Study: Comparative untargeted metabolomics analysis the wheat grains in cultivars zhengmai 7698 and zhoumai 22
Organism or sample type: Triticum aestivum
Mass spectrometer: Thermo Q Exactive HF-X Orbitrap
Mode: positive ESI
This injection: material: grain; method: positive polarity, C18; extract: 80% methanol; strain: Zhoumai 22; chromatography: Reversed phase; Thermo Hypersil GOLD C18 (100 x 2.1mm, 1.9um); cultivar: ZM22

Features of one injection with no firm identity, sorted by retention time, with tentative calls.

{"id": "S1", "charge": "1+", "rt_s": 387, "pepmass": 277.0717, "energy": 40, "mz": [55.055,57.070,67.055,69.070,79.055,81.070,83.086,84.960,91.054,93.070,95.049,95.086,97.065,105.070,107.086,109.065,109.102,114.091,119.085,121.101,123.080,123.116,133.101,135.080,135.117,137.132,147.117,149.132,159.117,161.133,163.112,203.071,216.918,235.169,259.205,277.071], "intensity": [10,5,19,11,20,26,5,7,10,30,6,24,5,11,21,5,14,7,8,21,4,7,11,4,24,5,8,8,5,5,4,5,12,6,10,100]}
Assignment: Best ion formula, uncertain: C14H13O6+. The call may need more than this one scan. The spectrum may be mixed.

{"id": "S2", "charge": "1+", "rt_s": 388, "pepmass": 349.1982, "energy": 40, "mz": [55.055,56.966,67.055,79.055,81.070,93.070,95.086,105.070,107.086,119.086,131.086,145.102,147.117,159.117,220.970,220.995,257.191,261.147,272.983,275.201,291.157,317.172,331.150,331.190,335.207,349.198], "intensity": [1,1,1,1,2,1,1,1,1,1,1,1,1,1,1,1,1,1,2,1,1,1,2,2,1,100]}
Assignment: Losses from the precursor: H2O to 331.190. Assigned ions: 331.190 C18H28NaO4+, 275.201 C18H27O2+, 107.086 C8H11+, 105.070 C8H9+, 81.070 C6H9+, 67.055 C5H7+. Best ion formula, uncertain: C18H30NaO5+.

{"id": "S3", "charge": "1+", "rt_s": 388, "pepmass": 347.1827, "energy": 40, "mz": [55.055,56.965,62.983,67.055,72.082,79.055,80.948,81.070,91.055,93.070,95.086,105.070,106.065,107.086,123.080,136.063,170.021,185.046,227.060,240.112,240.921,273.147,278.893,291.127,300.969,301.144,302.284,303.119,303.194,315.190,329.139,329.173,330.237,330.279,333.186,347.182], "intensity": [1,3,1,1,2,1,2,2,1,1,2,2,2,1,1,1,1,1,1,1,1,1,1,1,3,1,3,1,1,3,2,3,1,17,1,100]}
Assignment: Losses from the precursor: H2O to 329.173. Best ion formula, uncertain: C18H28NaO5+. Another ion of the same compound would help confirm this.

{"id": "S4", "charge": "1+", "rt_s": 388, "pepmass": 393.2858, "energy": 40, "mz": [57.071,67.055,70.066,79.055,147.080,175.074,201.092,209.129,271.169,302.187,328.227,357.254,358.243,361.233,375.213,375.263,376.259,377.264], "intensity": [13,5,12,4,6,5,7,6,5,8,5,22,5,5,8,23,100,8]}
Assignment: Losses from the precursor: NH3 to 376.259. [M+NH4]+ of C21H33N3O3; best candidate, uncertain: CC(C)(C)C(=O)Nc1cc(NC(=O)C(C)(C)C)cc(NC(=O)C(C)(C)C)c1. This scan alone may not settle the call. The spectrum may be mixed.
Ranked candidates for C21H33N3O3 [M+NH4]+: CC(C)(C)C(=O)Nc1cc(NC(=O)C(C)(C)C)cc(NC(=O)C(C)(C)C)c1: 61%; N-[3,5-bis(2-methylbutanoylamino)phenyl]-2-methylbutanamide, CCC(C)C(=O)Nc1cc(NC(=O)C(C)CC)cc(NC(=O)C(C)CC)c1: 4%; not listed: 35%

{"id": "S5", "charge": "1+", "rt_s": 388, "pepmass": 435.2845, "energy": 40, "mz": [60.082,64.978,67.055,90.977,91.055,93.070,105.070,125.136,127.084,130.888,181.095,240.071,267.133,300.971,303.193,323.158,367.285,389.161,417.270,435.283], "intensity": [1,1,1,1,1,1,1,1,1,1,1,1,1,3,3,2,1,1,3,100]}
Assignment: Best ion formula, uncertain: C22H40N2NaO5+. Another ion of the same compound would help confirm this.

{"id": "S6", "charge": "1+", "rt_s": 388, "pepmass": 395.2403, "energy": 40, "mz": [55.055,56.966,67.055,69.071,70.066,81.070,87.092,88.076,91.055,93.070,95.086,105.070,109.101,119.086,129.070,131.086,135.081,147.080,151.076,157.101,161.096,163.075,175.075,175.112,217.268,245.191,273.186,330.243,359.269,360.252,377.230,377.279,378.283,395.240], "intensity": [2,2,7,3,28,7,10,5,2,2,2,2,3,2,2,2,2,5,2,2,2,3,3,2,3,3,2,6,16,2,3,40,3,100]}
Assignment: By mass alone: 88.076 C4H10NO+, 87.092 C4H11N2+, 81.070 C6H9+, 70.066 C4H8N+, 67.055 C5H7+. Commonly read as 70.066 (proline immonium), though other structures fit. No formula scored well. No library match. The spectrum may be mixed.

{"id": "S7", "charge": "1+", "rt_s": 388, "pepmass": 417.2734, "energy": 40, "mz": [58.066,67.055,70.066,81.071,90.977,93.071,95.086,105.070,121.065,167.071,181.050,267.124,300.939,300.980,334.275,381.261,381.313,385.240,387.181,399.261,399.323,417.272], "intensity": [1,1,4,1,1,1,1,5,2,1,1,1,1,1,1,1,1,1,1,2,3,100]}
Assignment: Ion C22H38N2NaO4+, likely [M+Na]+ of C22H38N2O4; structure open. Another ion of the same compound would help confirm this.

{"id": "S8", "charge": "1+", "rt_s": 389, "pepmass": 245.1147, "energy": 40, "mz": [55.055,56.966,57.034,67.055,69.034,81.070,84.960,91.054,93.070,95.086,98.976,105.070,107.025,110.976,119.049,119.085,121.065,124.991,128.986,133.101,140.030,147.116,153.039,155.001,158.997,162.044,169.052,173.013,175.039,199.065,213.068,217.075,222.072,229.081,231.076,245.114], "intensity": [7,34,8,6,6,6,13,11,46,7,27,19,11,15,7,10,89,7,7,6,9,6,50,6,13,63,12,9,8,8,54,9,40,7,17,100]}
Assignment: By mass alone: 121.065 C8H9O+, 119.085 C9H11+, 105.070 C8H9+, 93.070 C7H9+, 91.054 C7H7+. No formula scored well. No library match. The spectrum may be mixed.

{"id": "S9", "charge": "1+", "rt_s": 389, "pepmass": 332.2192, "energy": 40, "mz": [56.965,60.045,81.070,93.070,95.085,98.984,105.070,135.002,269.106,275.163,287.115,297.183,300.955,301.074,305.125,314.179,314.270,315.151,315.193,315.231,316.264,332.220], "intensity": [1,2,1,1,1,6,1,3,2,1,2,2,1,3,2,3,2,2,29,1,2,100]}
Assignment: Losses from the precursor: NH3 to 315.193. By mass alone: 93.070 C7H9+, 60.045 C2H6NO+. Formula candidates: C15H30N3O5+ (38% of fragment height). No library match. The spectrum may be mixed.

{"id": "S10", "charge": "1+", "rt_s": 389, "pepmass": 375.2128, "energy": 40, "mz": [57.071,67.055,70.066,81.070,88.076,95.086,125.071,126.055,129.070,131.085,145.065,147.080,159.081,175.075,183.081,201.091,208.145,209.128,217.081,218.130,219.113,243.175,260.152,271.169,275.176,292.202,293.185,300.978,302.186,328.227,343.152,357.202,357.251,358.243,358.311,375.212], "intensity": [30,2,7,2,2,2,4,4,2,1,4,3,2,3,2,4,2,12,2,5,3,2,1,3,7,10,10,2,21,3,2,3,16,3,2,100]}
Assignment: By mass alone: 129.070 C10H9+, 81.070 C6H9+, 70.066 C4H8N+, 67.055 C5H7+, 57.071 C4H9+. Commonly read as 70.066 (proline immonium), though other structures fit. No formula scored well. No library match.

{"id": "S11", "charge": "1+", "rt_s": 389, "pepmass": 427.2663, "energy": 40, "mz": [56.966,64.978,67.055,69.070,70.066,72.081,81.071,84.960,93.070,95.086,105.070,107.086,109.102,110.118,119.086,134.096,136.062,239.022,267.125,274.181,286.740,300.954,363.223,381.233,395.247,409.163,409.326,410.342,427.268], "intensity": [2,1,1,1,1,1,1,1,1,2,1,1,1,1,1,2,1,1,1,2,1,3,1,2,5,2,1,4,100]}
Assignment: By mass alone: 109.102 C8H13+, 107.086 C8H11+, 95.086 C7H11+, 81.071 C6H9+, 67.055 C5H7+. No formula scored well. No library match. The spectrum may be mixed.

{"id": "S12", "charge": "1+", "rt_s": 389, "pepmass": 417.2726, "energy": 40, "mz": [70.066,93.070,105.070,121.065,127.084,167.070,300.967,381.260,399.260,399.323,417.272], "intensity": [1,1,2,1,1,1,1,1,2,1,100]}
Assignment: Ion C22H38N2NaO4+, likely [M+Na]+ of C22H38N2O4; structure open. Another ion of the same compound would help confirm this.

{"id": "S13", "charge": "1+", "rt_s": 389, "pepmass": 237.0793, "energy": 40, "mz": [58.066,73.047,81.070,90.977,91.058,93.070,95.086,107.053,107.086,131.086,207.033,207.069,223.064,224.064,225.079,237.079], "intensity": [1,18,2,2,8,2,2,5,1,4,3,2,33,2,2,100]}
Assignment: Reads as siloxane background ion. The spectrum may be mixed.

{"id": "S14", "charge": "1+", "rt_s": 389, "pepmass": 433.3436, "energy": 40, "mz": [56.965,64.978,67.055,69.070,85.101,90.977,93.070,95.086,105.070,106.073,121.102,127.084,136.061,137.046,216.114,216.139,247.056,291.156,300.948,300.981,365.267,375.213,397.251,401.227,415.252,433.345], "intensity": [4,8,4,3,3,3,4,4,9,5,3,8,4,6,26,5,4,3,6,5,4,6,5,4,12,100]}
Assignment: Best ion formula, uncertain: C29H46NaO+. Another ion of the same compound would help confirm this. The spectrum may be mixed.

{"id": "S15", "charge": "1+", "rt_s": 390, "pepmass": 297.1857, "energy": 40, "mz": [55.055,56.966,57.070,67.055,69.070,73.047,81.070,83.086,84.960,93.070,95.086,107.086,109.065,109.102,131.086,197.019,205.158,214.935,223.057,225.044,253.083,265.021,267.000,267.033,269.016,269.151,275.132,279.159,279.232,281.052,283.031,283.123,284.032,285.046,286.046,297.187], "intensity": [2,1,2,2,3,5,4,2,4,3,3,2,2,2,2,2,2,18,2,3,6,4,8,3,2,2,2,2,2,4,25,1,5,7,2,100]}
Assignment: By mass alone: 109.065 C7H9O+, 95.086 C7H11+, 93.070 C7H9+, 81.070 C6H9+, 69.070 C5H9+. No formula scored well. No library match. The spectrum may be mixed.
